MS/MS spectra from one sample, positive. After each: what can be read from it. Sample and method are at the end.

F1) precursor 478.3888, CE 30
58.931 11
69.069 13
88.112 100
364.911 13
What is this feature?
Best ion formula, uncertain: C29H52NO4+. Likely class: Steroids and steroid derivatives. (p = 0.85) The spectrum may be mixed. Retention time: 11.2 min.
Annotated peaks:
- 88.112: C5H14N+
- 69.069: C5H9+

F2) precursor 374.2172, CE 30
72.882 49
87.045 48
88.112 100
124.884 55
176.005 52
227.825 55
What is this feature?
Best ion formula, uncertain: C18H32NO7+. A better scan would help confirm this. Much of the strong signal is not assigned to this ion. The spectrum may be mixed. Retention time: 11.3 min.

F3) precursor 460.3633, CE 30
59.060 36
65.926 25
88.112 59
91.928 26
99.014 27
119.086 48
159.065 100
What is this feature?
Best ion formula, uncertain: C25H50NO6+. (p = 0.80) The spectrum may be mixed. Retention time: 11.3 min.
Annotated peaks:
- 159.065: C7H11O4+
- 119.086: C9H11+

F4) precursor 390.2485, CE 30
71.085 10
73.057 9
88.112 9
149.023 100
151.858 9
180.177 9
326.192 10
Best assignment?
By mass alone: 88.112 C5H14N+, 71.085 C5H11+. Retention time: 11.3 min.

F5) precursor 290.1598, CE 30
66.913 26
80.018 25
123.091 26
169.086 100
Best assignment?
Ion C13H24NO6+, likely [M+NH4]+ of C13H20O6; structure open. A better scan would help confirm this. (p = 0.86). Retention time: 11.3 min.
Annotated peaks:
- 169.086: C9H13O3+

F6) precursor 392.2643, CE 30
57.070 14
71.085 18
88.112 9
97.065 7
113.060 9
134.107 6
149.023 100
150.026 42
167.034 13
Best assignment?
Best ion formula, uncertain: C19H38NO7+. This ion alone may not settle the call. (p = 0.72) The spectrum may be mixed. Retention time: 11.3 min.
Annotated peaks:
- 167.034: C8H7O4+
- 149.023: C8H5O3+
- 113.060: C6H9O2+
- 97.065: C6H9O+
- 88.112: C5H14N+
- 71.085: C5H11+
- 57.070: C4H9+

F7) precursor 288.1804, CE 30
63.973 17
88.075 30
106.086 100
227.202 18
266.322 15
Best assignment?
The ion is C14H26NO5+. A better scan would help confirm this. (p = 0.92) The spectrum may be mixed. Retention time: 11.3 min.
Annotated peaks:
- 106.086: C4H12NO2+
- 88.075: C4H10NO+

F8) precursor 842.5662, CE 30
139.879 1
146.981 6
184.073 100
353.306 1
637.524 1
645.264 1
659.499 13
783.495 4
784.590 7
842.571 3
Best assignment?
Best ion formula, uncertain: C47H82NNaO8P+. Likely class: Glycerophospholipids. (p = 0.82) The spectrum may be mixed. Retention time: 11.3 min.
Annotated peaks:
- 842.571: C47H82NNaO8P+ (precursor)
- 146.981: C2H5NaO4P+

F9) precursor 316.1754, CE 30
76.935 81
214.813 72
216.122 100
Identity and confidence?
Best ion formula, uncertain: C15H26NO6+. This ion alone may not settle the call. The spectrum may be mixed. Retention time: 11.3 min.

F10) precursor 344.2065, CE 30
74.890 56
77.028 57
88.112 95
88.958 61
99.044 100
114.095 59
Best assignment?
Best ion formula, uncertain: C17H30NO6+. A better scan would help confirm this. Much of the strong signal is not assigned to this ion. The spectrum may be mixed. Retention time: 11.3 min.

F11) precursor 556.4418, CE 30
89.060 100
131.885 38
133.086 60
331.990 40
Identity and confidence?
Ion C28H62NO9+, likely [M+NH4]+ of C28H58O9; structure open. Likely class: Organooxygen compounds. (p = 0.73). Retention time: 11.3 min.
Annotated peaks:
- 133.086: C6H13O3+
- 89.060: C4H9O2+
Structure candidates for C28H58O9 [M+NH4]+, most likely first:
- Octaethylene glycol monododecyl ether, CCCCCCCCCCCCOCCOCCOCCOCCOCCOCCOCCOCCO (0.30)
- CCCCCCOCCOCCOCCOCCOCCOCCOCCOCCOCCCCCC (0.06)
- CCCCCCCOCCOCCOCCOCCOCCOCCOCCOCCOCCCCC (0.05)
- other (0.59)

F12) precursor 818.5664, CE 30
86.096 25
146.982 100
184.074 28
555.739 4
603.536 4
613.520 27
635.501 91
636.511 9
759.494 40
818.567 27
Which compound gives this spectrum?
Best ion formula, uncertain: C45H82NNaO8P+. Likely class: Glycerophospholipids. (p = 0.61). Retention time: 11.3 min.
Annotated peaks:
- 818.567: C45H82NNaO8P+ (precursor)
- 759.494: C42H73NaO8P+ (loss of C3H9N)
- 146.982: C2H5NaO4P+
- 86.096: C5H12N+

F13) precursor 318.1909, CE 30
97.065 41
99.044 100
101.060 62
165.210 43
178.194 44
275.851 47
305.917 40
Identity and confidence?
Best ion formula, uncertain: C15H28NO6+. (p = 0.59). Retention time: 11.3 min.
Annotated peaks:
- 101.060: C5H9O2+
- 99.044: C5H7O2+
- 97.065: C6H9O+
Structure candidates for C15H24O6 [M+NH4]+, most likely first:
- C=CC(=O)OCCOCC(C)(C)COCCOC(=O)C=C (0.10)
- other (0.90)

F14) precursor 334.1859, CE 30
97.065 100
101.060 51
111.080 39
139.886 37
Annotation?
Best ion formula, uncertain: C15H28NO7+. A better scan would help confirm this. (p = 0.89). Retention time: 11.3 min.
Annotated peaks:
- 111.080: C7H11O+
- 101.060: C5H9O2+
- 97.065: C6H9O+

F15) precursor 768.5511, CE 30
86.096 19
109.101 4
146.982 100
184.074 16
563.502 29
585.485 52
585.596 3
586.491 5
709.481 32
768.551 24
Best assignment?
Ion C41H80NNaO8P+, likely [M+Na]+ of C41H80NO8P; structure open. Likely class: Glycerophospholipids. (p = 0.74). Retention time: 11.3 min.
Annotated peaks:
- 768.551: C41H80NNaO8P+ (precursor)
- 586.491: C32H70NNaO4P+
- 585.485: C36H66NaO4+
- 146.982: C2H5NaO4P+
- 86.096: C5H12N+

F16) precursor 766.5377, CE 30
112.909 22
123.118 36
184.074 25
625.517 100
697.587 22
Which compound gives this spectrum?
The ion is C43H77NO8P+. Retention time: 11.3 min.

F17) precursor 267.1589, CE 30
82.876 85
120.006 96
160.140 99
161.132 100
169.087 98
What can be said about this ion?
Best ion formula, uncertain: C15H23O4+. Much of the strong signal is not assigned to this ion. Retention time: 11.3 min.

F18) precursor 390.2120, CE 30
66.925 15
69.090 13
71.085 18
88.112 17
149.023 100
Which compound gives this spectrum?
By mass alone: 88.112 C5H14N+, 71.085 C5H11+. The spectrum may be mixed. Retention time: 11.3 min.

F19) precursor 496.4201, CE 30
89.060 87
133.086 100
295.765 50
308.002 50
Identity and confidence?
Ion C26H58NO7+, likely [M+NH4]+ of C26H54O7; structure open. Likely class: Organooxygen compounds. A better scan would help confirm this. (p = 0.92) The spectrum may be mixed. Retention time: 11.3 min.
Structure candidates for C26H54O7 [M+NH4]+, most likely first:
- 3,6,9,12,15,18-Hexaoxadotriacontan-1-ol, CCCCCCCCCCCCCCOCCOCCOCCOCCOCCOCCO (0.42)
- other (0.58)

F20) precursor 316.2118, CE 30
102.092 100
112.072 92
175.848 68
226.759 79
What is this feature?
Best ion formula, uncertain: C16H30NO5+. Retention time: 11.3 min.

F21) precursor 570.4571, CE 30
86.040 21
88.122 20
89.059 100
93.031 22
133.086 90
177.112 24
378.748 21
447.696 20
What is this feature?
Ion C29H64NO9+, likely [M+NH4]+ of C29H60O9; structure open. Likely class: Organooxygen compounds. (p = 0.90). Retention time: 11.3 min.
Annotated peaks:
- 177.112: C8H17O4+
- 133.086: C6H13O3+
- 89.059: C4H9O2+
Structure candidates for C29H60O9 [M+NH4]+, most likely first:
- CCCCCCCCCCCC(C)OCCOCCOCCOCCOCCOCCOCCOCCO (0.26)
- CCCCCCCCCCCCCOCCOCCOCCOCCOCCOCCOCCOCCO (0.14)
- CCCCCCCCCCC(CC)OCCOCCOCCOCCOCCOCCOCCOCCO (in silico) (0.04)
- CCCCCCC(CCCCCC)OCCOCCOCCOCCOCCOCCOCCOCCO (in silico) (0.03)
- other (0.53)

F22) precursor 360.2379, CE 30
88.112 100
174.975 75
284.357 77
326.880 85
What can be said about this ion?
Best ion formula, uncertain: C18H34NO6+. This ion alone may not settle the call. Much of the strong signal is not assigned to this ion. The spectrum may be mixed. Retention time: 11.3 min.

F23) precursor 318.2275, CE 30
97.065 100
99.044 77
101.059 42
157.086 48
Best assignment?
Best ion formula, uncertain: C16H32NO5+. (p = 0.52) The spectrum may be mixed. Retention time: 11.3 min.
Annotated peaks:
- 157.086: C8H13O3+
- 101.059: C5H9O2+
- 99.044: C5H7O2+
- 97.065: C6H9O+

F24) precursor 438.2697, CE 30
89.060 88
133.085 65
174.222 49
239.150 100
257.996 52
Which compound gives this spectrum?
Best ion formula, uncertain: C20H40NO9+. The call may need more than this one scan. The spectrum may be mixed. Retention time: 11.3 min.

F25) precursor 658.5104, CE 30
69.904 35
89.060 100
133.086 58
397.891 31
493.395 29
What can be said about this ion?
Best ion formula, uncertain: C33H72NO11+. A better scan would help confirm this. (p = 0.70). Retention time: 11.3 min.
Annotated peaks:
- 133.086: C6H13O3+
- 89.060: C4H9O2+
Structure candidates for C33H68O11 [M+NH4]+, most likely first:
- C13-Alcohol-10-ethoxylate, CCCCCCCCCCCCCOCCOCCOCCOCCOCCOCCOCCOCCOCCOCCO (0.13)
- other (0.87)

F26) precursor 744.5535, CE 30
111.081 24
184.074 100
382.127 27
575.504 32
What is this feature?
The ion is C41H79NO8P+. Retention time: 11.3 min.

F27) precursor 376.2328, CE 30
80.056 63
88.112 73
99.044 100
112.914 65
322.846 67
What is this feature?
Best ion formula, uncertain: C18H34NO7+. A better scan would help confirm this. Much of the strong signal is not assigned to this ion. Retention time: 11.3 min.

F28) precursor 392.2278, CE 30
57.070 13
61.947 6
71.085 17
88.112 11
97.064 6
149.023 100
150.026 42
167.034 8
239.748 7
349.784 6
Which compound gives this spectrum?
Best ion formula, uncertain: C18H34NO8+. This ion alone may not settle the call. (p = 0.64) The spectrum may be mixed. Retention time: 11.3 min.
Annotated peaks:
- 167.034: C8H7O4+
- 149.023: C8H5O3+
- 97.064: C6H9O+
- 88.112: C5H14N+
- 71.085: C5H11+
- 57.070: C4H9+

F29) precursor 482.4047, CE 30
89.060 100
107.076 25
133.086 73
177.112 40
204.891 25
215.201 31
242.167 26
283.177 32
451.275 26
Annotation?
Tentatively CCCCCCCCCCCCCOCCOCCOCCOCCOCCOCCO or a related isomer (C25H52O7, [M+NH4]+). Likely class: Organooxygen compounds. (p = 0.51). Retention time: 11.4 min.
Annotated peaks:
- 215.201: C13H27O2+
Structure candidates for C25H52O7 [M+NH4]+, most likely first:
- CCCCCCCCCCCCCOCCOCCOCCOCCOCCOCCO (0.43)
- other (0.57)

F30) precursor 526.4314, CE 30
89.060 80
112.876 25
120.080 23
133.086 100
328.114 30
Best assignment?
Best ion formula, uncertain: C27H60NO8+. (p = 0.62). Retention time: 11.4 min.

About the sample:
Organism: Caenorhabditis elegans
Instrument: Thermo Orbitrap ID-X Tribrid
Time: day 1 adult
Genotype: osm-8(dr170) mutant
Medium: NGM plates with OP50, 51 mM NaCl
Method: positive mode lipidomics, C18
Material: whole worms (day 1 adults)
Run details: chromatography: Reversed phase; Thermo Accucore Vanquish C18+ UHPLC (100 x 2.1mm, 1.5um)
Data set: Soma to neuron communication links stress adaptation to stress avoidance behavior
